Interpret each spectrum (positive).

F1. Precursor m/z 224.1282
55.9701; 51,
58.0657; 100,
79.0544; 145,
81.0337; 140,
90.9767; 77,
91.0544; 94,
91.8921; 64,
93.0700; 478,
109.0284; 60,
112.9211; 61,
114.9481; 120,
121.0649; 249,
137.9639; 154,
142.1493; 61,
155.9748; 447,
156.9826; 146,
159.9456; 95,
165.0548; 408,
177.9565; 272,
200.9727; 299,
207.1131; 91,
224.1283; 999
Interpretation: Best ion formula, uncertain: C12H18NO3+. RT = 522 s

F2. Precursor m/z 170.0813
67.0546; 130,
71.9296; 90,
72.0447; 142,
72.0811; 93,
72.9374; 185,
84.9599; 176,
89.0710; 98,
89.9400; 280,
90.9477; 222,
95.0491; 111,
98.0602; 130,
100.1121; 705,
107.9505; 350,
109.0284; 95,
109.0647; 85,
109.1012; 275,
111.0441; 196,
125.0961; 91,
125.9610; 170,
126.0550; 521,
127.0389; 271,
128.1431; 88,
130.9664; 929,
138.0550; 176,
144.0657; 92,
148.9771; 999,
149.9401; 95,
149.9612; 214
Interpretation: Best ion formula, uncertain: C8H12NO3+. This ion alone may not settle the call. Much of the strong signal is not assigned to this ion. RT = 523 s

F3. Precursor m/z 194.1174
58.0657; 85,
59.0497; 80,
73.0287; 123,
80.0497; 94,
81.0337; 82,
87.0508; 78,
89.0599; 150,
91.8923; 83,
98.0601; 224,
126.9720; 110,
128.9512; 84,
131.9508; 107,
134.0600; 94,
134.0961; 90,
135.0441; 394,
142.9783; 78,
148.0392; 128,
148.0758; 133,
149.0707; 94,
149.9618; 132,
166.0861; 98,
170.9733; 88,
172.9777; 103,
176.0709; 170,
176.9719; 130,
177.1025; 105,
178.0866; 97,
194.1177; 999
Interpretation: Best ion formula, uncertain: C11H16NO2+. RT = 525 s

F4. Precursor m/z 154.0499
58.0656; 80,
59.0735; 59,
67.0546; 113 C5H7+ (loss of C2HNO3),
68.0498; 45 C4H6N+ (loss of C3H2O3),
80.0497; 207 C5H6N+ (loss of C2H2O3),
81.0338; 152 C5H5O+ (loss of C2H3NO2),
81.0701; 44,
83.0494; 43 C5H7O+ (loss of C2HNO2),
95.0492; 52 C6H7O+ (loss of CHNO2),
95.0855; 37,
96.0807; 46,
98.0601; 58 C5H8NO+ (loss of C2O2),
107.0604; 93,
108.0444; 999 C6H6NO+ (loss of CH2O2),
108.0807; 105,
109.0285; 112 C6H5O2+ (loss of CH3NO),
109.0479; 76,
109.1013; 87,
110.0601; 53 C6H8NO+ (loss of CO2),
112.0758; 36,
125.0710; 243,
126.0550; 780 C6H8NO2+ (loss of CO),
127.0585; 64,
131.9510; 34,
135.0917; 45,
136.0758; 169,
137.0710; 32,
154.0502; 63 C7H8NO3+ (precursor)
Interpretation: Ion C7H8NO3+, likely [M+H]+ of C7H7NO3; structure open. Estimated probability 0.81. RT = 526 s

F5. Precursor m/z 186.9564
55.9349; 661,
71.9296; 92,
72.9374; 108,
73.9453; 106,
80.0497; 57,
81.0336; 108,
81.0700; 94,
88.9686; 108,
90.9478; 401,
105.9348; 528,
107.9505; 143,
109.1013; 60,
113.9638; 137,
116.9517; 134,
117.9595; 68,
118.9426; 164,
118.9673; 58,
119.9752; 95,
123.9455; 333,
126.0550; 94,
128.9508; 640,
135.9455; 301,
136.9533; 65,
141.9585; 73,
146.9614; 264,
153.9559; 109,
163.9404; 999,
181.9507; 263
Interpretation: Likely inorganic or metal-containing ion. Estimated probability 0.80. RT = 528 s

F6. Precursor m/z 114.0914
55.0185; 20 C3H3O+ (loss of C3H9N),
55.0547; 24 C4H7+ (loss of C2H5NO),
55.9349; 141,
58.0657; 49 C3H8N+ (loss of C3H4O),
59.0496; 28 C3H7O+ (loss of C3H5N),
67.0294; 51,
67.0546; 69 C5H7+ (loss of CH5NO),
68.0498; 101 C4H6N+ (loss of C2H6O),
69.0339; 104 C4H5O+ (loss of C2H7N),
69.0703; 144 C5H9+ (loss of CH3NO),
70.0654; 77 C4H8N+ (loss of C2H4O),
71.0495; 20 C4H7O+ (loss of C2H5N),
72.0447; 29 C3H6NO+ (loss of C3H6),
72.0811; 116 C4H10N+ (loss of C2H2O),
72.9374; 210,
79.0544; 58 C6H7+ (loss of H2O + NH3),
85.0650; 23 C5H9O+ (loss of CH3N),
86.0601; 111 C4H8NO+ (loss of C2H4),
87.0443; 39,
87.0556; 22,
88.9685; 29,
90.9478; 68,
95.0493; 28,
96.0444; 84,
96.0808; 90 C6H10N+ (loss of H2O),
97.0286; 52,
97.0650; 68 C6H9O+ (loss of NH3),
114.0915; 999 C6H12NO+ (precursor)
Interpretation: Ion C6H12NO+, likely [M+H]+ of C6H11NO; structure open. Estimated probability 0.91. RT = 530 s.
Structure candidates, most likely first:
Caprolactam, OC1=NCCCCC1 as [M+H]+ 0.07
Leucine, CC(C)CC(N)C(=O)O as [M+H-H2O]+ 0.05
5-oxa-1-azaspiro[3.4]octane, C1COC2(C1)CCN2 as [M+H]+ 0.03
something else 0.85

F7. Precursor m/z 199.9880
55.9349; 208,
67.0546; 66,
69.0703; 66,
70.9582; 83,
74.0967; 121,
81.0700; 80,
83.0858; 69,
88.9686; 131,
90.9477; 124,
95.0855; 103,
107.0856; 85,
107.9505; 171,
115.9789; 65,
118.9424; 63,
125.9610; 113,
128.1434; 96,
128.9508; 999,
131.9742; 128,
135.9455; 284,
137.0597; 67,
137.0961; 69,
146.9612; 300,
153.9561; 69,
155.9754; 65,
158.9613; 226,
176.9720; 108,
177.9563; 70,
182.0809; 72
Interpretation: Likely inorganic or metal-containing ion. Estimated probability 0.80. RT = 530 s

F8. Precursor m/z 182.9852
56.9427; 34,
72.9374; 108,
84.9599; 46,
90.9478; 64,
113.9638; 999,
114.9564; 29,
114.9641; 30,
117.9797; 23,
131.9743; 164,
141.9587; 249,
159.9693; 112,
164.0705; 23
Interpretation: Likely inorganic or metal-containing ion. Estimated probability 0.80. RT = 531 s

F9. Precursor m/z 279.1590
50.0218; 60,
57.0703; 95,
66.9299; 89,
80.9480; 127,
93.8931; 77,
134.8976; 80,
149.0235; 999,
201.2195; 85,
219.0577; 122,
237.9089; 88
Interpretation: By mass alone: 57.0703 C4H9+. Formula candidates: C16H23O4+, score 0.31. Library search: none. RT = 534 s

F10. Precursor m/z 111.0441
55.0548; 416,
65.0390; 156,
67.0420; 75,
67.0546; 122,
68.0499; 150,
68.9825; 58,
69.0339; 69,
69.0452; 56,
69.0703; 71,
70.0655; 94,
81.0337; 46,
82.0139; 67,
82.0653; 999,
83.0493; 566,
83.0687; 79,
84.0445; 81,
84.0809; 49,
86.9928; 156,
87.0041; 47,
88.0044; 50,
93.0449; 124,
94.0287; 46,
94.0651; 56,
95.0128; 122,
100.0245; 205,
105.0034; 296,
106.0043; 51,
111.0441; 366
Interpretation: Ion C6H7O2+, likely [M+H]+ of C6H6O2; structure open. RT = 536 s

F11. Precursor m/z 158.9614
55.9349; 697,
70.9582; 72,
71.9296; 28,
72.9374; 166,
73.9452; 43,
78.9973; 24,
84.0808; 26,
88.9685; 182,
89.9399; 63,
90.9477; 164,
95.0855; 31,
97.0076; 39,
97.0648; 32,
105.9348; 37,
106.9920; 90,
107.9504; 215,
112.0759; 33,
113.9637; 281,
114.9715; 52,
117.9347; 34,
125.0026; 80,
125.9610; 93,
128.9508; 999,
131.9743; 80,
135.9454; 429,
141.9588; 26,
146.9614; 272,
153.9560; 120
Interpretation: Likely inorganic or metal-containing ion. Estimated probability 0.80. RT = 536 s

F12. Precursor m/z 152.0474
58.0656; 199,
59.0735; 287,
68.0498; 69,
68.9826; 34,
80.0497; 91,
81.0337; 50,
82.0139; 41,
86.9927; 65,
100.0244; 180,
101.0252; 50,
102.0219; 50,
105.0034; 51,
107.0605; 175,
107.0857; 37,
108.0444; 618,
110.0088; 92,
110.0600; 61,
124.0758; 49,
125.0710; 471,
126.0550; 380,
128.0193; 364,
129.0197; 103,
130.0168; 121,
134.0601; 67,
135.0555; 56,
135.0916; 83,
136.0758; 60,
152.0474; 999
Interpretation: Best ion formula, uncertain: C6H11KNO+. This ion alone may not settle the call. Much of the strong signal is not assigned to this ion. RT = 537 s

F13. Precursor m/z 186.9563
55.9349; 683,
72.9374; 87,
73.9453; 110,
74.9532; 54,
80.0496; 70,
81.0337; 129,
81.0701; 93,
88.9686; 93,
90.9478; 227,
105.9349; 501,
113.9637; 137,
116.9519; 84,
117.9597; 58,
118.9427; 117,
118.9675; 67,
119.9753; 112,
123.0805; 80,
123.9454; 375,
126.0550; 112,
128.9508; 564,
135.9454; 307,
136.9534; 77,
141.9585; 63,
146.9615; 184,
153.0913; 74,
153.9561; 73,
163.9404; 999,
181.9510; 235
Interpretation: Likely inorganic or metal-containing ion. Estimated probability 0.80. RT = 538 s

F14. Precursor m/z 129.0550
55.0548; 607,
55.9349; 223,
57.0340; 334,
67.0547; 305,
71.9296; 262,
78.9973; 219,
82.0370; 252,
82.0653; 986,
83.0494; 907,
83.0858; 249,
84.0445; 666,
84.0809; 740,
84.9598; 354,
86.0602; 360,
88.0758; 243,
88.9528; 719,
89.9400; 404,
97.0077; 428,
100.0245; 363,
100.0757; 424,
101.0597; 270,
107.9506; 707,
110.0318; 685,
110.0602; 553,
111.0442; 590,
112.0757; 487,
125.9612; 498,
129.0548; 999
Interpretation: Neutral losses: H2O to 111.0442, CO to 101.0597, CH2O2 to 83.0494, C2H2O3 to 55.0548. By mass alone: 111.0442 C6H7O2+, 101.0597 C5H9O2+, 84.0445 C4H6NO+, 83.0494 C5H7O+, 67.0547 C5H7+, 57.0340 C3H5O+. No formula scored well. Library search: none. RT = 538 s

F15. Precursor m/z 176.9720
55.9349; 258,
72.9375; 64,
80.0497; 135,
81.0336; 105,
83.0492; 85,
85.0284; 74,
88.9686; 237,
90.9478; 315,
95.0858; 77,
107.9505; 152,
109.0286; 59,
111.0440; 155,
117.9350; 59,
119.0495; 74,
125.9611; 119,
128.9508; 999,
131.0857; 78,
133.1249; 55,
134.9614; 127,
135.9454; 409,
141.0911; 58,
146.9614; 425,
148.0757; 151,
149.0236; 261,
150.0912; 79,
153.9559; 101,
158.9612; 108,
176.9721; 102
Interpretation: Likely iron adduct ion: FeC3H7NO4+. Estimated probability 0.92. RT = 540 s

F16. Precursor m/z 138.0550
65.0389; 110 C5H5+ (loss of C2H3NO2),
67.0546; 261 C5H7+ (loss of C2HNO2),
68.0497; 105 C4H6N+ (loss of C3H2O2),
69.0450; 92,
70.9421; 150,
80.0496; 184 C5H6N+ (loss of C2H2O2),
81.0335; 103 C5H5O+ (loss of C2H3NO),
81.0701; 120,
82.0653; 538 C5H8N+ (loss of C2O2),
83.0492; 390 C5H7O+ (loss of C2HNO),
93.0699; 130,
94.0651; 244 C6H8N+ (loss of CO2),
95.0492; 228 C6H7O+ (loss of HNCO),
95.0604; 121,
95.0855; 119,
96.0443; 184 C5H6NO+ (loss of C2H2O),
97.0648; 169,
109.0760; 220,
110.0600; 556 C6H8NO+ (loss of CO),
111.0551; 105,
111.9684; 497,
112.0394; 149 C5H6NO2+ (loss of C2H2),
112.0507; 103,
120.0444; 157 C7H6NO+ (loss of H2O),
121.0396; 103,
121.0760; 576,
122.0600; 283,
138.0550; 999 C7H8NO2+ (precursor)
Interpretation: Ion formula C7H8NO2+; adduct and structure open. Estimated probability 0.99. RT = 543 s

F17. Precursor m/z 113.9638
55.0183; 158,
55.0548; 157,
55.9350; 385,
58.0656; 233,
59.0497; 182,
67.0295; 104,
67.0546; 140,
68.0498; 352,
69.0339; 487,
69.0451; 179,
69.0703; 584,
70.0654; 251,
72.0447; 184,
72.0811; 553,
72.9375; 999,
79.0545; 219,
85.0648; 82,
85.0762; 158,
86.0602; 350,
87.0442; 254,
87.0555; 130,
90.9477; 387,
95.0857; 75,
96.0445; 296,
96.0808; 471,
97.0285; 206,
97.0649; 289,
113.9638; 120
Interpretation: Likely iron adduct ion: FeC2H4NO+. A better scan would help confirm this. Estimated probability 0.95. RT = 545 s

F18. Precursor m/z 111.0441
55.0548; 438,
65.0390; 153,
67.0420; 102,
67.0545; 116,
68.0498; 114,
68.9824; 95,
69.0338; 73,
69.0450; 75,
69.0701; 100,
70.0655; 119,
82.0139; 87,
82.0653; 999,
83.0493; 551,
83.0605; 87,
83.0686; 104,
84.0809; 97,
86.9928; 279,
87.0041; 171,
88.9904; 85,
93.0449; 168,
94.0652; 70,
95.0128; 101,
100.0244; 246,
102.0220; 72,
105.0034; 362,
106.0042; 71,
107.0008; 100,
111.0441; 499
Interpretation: Neutral losses: CO to 83.0493, CO2 to 67.0545, CH2O2 to 65.0390. By mass alone: 95.0128 C5H3O2+, 83.0493 C5H7O+, 69.0450 C3H5N2+, 69.0338 C4H5O+, 67.0545 C5H7+, 65.0390 C5H5+, 55.0548 C4H7+. No formula scored well. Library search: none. RT = 546 s

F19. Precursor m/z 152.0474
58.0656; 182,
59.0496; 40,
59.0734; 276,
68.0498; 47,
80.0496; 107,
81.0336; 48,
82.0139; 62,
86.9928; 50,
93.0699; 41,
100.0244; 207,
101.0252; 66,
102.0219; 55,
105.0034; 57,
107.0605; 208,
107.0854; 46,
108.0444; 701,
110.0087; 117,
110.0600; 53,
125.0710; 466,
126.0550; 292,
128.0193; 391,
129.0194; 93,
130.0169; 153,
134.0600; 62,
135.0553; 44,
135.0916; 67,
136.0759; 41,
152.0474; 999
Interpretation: Best ion formula, uncertain: C6H11KNO+. This ion alone may not settle the call. Much of the strong signal is not assigned to this ion. RT = 547 s

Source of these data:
Mass spectrometer: Q Exactive
Method: no injection blank
Run type: blank
